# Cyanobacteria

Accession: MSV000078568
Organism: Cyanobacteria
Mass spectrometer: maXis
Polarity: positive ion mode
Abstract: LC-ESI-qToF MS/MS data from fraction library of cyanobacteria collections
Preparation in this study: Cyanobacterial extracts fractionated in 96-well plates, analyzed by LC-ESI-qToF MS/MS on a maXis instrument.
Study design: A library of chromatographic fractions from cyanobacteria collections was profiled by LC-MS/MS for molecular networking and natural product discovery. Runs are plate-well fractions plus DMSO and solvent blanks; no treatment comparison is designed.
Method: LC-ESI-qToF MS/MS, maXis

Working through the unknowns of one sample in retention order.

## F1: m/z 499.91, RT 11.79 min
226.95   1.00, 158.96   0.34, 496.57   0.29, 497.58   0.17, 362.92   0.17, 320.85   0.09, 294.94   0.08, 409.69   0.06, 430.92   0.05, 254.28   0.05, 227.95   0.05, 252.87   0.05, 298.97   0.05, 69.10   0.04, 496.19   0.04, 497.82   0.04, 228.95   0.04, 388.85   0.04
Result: Reads as inorganic or metal-containing ion. Estimated probability 0.80.

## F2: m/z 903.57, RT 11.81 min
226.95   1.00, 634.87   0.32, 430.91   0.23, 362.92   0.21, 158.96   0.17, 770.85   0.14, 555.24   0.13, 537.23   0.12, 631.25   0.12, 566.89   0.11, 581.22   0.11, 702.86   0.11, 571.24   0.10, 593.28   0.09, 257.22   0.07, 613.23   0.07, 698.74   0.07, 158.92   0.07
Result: Ion formula probably C55H75N4O7+. This scan alone may not settle the call.

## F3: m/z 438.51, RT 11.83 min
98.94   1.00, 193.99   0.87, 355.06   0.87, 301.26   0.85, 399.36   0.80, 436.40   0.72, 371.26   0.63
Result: Ion formula probably C30H64N+. This scan alone may not settle the call.

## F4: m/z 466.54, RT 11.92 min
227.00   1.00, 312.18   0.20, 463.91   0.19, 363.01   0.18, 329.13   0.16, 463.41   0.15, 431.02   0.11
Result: Ion formula probably C32H68N+. This scan alone may not settle the call.

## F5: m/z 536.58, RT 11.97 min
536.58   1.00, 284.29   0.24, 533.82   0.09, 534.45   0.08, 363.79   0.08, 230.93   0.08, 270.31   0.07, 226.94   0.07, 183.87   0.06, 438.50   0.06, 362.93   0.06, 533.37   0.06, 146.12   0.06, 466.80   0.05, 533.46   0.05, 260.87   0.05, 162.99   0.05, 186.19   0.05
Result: Ion formula probably C36H74NO+. This scan alone may not settle the call.

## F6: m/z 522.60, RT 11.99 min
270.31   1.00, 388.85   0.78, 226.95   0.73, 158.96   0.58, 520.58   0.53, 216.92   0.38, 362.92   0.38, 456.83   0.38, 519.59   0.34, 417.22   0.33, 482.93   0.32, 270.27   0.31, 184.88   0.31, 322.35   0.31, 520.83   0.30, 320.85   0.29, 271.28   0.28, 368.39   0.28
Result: Ion formula probably C36H76N+. This scan alone may not settle the call.

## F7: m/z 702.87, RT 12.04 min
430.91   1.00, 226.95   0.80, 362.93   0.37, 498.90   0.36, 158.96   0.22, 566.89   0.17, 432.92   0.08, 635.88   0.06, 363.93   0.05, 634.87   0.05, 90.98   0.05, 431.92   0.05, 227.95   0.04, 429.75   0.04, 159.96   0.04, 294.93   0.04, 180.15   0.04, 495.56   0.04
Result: Reads as salt cluster ion (C10H6O16F6Na9+). Estimated probability 0.91.

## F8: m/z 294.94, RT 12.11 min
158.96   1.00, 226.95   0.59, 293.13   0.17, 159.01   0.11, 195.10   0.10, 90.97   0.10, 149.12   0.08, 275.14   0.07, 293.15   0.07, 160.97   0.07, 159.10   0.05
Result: Reads as inorganic or metal-containing ion. Estimated probability 0.80.

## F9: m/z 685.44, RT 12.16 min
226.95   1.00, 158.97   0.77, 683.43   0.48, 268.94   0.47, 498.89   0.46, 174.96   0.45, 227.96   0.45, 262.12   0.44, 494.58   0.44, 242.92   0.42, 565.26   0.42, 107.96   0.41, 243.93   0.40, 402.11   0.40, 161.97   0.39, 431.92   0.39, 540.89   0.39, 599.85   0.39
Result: Ion formula probably C42H63NaO4P+. Another ion of the same compound would help confirm this.

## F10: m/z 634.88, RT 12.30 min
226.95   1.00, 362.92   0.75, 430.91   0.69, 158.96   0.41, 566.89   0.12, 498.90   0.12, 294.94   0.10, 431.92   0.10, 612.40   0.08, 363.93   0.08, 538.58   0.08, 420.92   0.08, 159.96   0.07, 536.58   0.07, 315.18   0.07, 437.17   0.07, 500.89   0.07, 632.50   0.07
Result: Reads as inorganic or metal-containing ion. Estimated probability 0.80.

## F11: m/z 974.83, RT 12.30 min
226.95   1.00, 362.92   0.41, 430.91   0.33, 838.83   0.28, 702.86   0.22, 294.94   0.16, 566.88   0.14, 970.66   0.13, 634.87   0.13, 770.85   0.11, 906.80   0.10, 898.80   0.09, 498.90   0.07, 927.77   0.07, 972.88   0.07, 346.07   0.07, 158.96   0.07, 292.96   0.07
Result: Ion formula probably C63H108NO6+. This scan alone may not settle the call.

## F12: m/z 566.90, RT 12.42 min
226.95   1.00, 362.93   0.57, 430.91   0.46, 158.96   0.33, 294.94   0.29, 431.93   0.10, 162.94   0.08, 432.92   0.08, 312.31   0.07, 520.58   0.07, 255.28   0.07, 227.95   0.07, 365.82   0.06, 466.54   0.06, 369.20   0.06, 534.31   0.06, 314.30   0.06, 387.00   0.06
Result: Reads as inorganic or metal-containing ion. Estimated probability 0.80.

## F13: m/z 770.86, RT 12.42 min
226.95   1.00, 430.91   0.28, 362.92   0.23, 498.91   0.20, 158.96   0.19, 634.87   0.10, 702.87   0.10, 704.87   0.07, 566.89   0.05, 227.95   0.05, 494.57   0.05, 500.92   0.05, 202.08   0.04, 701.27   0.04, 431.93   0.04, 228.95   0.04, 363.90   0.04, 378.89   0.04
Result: Reads as salt cluster ion (C11H7O18F6Na10+). Estimated probability 0.90.

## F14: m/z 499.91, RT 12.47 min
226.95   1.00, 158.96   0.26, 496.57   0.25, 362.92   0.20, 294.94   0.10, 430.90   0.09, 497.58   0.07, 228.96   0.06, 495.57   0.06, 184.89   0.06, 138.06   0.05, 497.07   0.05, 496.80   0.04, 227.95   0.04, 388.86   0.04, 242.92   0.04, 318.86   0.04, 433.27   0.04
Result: Reads as inorganic or metal-containing ion. Estimated probability 0.80.

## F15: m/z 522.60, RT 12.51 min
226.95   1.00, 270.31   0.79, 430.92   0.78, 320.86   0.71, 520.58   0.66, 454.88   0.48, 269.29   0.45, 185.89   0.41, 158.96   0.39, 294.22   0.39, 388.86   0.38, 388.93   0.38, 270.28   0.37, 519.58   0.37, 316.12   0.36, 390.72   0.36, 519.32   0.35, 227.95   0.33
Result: Ion formula probably C36H76N+. This scan alone may not settle the call.
